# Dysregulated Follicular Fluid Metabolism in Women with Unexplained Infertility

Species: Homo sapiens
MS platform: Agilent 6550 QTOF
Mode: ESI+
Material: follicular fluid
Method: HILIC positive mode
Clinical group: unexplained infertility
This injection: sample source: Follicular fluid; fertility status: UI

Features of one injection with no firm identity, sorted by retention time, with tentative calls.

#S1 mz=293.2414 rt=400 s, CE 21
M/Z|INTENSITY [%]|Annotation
113.0698|4|
142.1221|14|C8H16NO+
149.0210|3|
157.0945|2|
160.1316|100|C8H18NO2+
168.1134|2|
275.1357|3|
Call: [M+H]+ of C14H32N2O4; best candidate, uncertain: Edetol, CC(O)CN(CCN(CC(C)O)CC(C)O)CC(C)O. The call may need more than this one scan. Estimated probability 0.54.
Chance of each structure for C14H32N2O4 [M+H]+: Edetol, CC(O)CN(CCN(CC(C)O)CC(C)O)CC(C)O: 54%; none of these: 46%

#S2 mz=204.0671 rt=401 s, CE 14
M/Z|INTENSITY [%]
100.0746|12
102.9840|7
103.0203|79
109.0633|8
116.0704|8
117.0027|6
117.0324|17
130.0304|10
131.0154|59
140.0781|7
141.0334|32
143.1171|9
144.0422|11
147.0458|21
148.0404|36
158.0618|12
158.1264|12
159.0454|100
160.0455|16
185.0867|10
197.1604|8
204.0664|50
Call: Losses from the precursor: CH3NO to 159.0454, CH2O2 to 158.0618. By mass alone: 109.0633 C7H9O+, 100.0746 C5H10NO+.

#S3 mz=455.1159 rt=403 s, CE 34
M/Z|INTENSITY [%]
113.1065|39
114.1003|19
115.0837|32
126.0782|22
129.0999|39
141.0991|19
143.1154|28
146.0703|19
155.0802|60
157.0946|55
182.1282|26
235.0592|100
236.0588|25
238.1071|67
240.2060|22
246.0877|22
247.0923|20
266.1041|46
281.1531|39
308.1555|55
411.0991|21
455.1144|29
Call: Ranked ion formulas (unconfirmed): C13H23N6O10S+ 0.17. By mass alone: 155.0802 C7H11N2O2+, 146.0703 C8H8N3+, 113.1065 C6H13N2+.

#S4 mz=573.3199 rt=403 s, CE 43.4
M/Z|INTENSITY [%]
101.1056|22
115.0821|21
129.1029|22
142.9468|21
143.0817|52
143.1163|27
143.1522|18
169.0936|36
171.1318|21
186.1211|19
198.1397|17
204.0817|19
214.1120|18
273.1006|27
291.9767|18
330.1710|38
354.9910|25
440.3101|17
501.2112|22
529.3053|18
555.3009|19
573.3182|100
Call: By mass alone: 143.1163 C7H15N2O+.

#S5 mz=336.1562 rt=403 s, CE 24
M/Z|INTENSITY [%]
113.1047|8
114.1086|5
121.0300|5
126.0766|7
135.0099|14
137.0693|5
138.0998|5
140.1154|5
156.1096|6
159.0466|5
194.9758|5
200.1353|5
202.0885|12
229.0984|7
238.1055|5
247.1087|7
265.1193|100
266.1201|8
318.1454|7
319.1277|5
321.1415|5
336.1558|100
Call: Ranked ion formulas (unconfirmed): C13H26N3O5S+ 0.67. Top candidate: [M+H]+ of C13H25N3O5S. Assuming C13H26N3O5S+: fragments: 318.1454 C13H24N3O4S+, 265.1193 C10H21N2O4S+, 247.1087 C10H19N2O3S+, 238.1055 C12H16NO4+, 229.0984 C10H17N2O2S+, 202.0885 C9H16NO2S+, 159.0466 C7H11O2S+, 137.0693 C7H9N2O+, 135.0099 C4H7O3S+, 121.0300 C4H9O2S+.

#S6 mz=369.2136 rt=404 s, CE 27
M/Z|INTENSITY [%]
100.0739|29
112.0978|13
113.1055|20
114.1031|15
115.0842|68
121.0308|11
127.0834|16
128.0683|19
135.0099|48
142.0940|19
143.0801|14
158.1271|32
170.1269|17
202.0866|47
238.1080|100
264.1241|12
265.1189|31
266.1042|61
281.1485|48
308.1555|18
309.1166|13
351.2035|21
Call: Losses from the precursor: H2O to 351.2035. By mass alone: 170.1269 C8H16N3O+, 158.1271 C7H16N3O+, 143.0801 C6H11N2O2+.

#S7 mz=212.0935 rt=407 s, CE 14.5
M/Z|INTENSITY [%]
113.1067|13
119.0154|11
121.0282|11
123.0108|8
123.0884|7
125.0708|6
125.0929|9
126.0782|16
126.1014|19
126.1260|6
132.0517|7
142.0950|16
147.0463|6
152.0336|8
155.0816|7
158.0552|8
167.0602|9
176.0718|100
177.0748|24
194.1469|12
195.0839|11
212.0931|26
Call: Ranked ion formulas (unconfirmed): C7H18NO4S+ 0.14. Losses from the precursor: 2 H2O to 176.0718. By mass alone: 126.1014 C6H12N3+.

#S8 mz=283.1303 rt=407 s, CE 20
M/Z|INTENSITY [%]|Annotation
100.0743|23|C5H10NO+
102.0536|37|C4H8NO2+
114.0526|16|
115.0858|22|C5H11N2O+
117.1006|23|C5H13N2O+
121.0304|59|C4H9O2S+
127.0851|25|C6H11N2O+
135.0101|33|C4H7O3S+
144.0840|20|
145.0939|38|
146.0776|25|
169.0969|16|
176.0725|81|C7H14NO2S+
212.0944|33|
219.1140|17|C9H19N2O2S+
229.1006|46|
238.1062|32|
247.1091|100|C10H19N2O3S+
256.1349|17|
265.1200|24|C10H21N2O4S+
266.1022|49|C10H20NO5S+
283.1292|40|precursor
Call: C10H23N2O5S+; most likely C10H22N2O5S as [M+H]+. No structure assigned. Estimated probability 0.75.

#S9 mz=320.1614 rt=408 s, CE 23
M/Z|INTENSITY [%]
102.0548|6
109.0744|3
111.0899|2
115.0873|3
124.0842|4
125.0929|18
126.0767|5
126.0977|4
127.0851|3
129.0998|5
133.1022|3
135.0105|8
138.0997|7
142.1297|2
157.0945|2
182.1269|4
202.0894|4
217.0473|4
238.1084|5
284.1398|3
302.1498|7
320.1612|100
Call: Losses from the precursor: H2O to 302.1498, 2 H2O to 284.1398. By mass alone: 127.0851 C6H11N2O+.

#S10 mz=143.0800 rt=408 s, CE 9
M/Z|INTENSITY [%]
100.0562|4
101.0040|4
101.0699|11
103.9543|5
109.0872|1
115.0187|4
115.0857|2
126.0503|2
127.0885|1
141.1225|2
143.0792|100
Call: Best ion formula, uncertain: C6H11N2O2+. May be an in-source fragment.

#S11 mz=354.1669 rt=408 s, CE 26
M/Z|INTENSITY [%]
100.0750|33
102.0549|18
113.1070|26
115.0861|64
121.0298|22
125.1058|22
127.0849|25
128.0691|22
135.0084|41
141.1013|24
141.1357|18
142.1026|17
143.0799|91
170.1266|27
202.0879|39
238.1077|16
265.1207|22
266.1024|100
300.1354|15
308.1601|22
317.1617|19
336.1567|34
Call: Losses from the precursor: H2O to 336.1567, CH2O2 to 308.1601, 3 H2O to 300.1354. By mass alone: 143.0799 C6H11N2O2+, 141.1013 C7H13N2O+, 128.0691 C6H10NO2+, 127.0849 C6H11N2O+, 125.1058 C7H13N2+, 100.0750 C5H10NO+.

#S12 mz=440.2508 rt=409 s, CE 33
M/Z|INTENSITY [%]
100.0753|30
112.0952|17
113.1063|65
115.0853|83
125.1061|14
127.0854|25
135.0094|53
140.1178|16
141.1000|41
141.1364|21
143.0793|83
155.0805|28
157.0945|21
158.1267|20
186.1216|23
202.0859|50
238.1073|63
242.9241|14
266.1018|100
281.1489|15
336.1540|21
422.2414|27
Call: By mass alone: 155.0805 C7H11N2O2+, 127.0854 C6H11N2O+, 125.1061 C7H13N2+, 115.0853 C5H11N2O+, 113.1063 C6H13N2+.

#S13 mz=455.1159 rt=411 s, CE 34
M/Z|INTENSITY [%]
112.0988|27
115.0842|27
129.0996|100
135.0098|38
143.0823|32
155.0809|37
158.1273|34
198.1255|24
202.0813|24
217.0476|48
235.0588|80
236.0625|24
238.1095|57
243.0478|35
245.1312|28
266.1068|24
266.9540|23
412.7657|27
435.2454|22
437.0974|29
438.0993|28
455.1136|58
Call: By mass alone: 158.1273 C7H16N3O+.

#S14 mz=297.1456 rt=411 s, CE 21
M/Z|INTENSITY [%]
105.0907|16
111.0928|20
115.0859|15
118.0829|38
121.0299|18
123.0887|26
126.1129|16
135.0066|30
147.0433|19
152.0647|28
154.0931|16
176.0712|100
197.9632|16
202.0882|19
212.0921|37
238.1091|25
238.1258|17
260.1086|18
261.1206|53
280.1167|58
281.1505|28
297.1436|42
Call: By mass alone: 115.0859 C5H11N2O+.

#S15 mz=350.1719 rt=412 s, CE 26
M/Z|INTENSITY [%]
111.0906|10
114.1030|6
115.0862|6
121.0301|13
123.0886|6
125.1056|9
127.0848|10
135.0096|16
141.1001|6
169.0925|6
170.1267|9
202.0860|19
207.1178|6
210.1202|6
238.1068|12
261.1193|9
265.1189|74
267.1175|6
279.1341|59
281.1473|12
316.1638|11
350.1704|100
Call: Ranked ion formulas (unconfirmed): C14H28N3O5S+ 0.60. Top candidate: [M+H]+ of C14H27N3O5S. Assuming C14H28N3O5S+: fragment formulas: 281.1473 C14H21N2O4+, 279.1341 C11H23N2O4S+, 265.1189 C10H21N2O4S+, 207.1178 C13H19S+, 170.1267 C8H16N3O+, 141.1001 C7H13N2O+, 135.0096 C4H7O3S+, 127.0848 C6H11N2O+, 125.1056 C7H13N2+, 121.0301 C4H9O2S+, 115.0862 C5H11N2O+, 111.0906 C6H11N2+.

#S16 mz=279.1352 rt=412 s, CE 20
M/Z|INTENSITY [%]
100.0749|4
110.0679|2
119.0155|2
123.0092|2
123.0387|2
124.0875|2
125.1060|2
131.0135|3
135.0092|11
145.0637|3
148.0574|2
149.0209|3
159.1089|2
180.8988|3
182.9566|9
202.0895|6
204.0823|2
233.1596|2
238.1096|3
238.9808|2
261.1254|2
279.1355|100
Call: By mass alone: 125.1060 C7H13N2+, 100.0749 C5H10NO+.

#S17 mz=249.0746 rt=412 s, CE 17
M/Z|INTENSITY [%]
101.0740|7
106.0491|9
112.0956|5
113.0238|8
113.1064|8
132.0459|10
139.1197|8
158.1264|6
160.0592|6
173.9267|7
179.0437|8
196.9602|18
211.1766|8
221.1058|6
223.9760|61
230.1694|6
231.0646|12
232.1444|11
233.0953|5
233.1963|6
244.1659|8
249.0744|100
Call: Losses from the precursor: H2O to 231.0646. By mass alone: 113.1064 C6H13N2+, 106.0491 C3H8NO3+.

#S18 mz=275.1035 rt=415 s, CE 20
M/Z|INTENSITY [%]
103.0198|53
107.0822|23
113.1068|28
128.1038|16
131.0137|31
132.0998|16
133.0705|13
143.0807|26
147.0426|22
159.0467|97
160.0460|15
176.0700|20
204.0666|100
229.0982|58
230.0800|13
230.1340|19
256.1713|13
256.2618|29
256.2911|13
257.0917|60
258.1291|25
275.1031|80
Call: Losses from the precursor: H2O to 257.0917, CH2O2 to 229.0982.

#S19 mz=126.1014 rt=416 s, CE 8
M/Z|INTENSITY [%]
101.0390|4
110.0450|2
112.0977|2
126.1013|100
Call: Ion formula C6H12N3+; adduct and structure open. A better scan would help confirm this.

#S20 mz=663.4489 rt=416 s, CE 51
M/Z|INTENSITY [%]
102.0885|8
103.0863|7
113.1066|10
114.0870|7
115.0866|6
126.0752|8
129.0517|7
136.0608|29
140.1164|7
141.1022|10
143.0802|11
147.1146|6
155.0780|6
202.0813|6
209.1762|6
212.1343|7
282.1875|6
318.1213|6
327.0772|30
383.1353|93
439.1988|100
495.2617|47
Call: Ion formula C42H64O4P+; adduct and structure open.

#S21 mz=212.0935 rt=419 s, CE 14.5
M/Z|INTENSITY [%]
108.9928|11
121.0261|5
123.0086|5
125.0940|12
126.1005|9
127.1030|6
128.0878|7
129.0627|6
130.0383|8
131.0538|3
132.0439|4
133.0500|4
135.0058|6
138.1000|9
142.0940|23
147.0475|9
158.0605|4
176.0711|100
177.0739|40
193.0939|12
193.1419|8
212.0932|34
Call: Losses from the precursor: 2 H2O to 176.0711.

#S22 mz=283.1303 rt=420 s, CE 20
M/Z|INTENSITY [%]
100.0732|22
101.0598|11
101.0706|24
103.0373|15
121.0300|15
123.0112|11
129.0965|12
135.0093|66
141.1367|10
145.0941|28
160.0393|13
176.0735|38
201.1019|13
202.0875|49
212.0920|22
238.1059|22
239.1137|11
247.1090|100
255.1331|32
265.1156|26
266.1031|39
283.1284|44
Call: Ranked ion formulas (unconfirmed): C10H23N2O5S+ 0.17. Losses from the precursor: NH3 to 266.1031, 2 H2O to 247.1090.
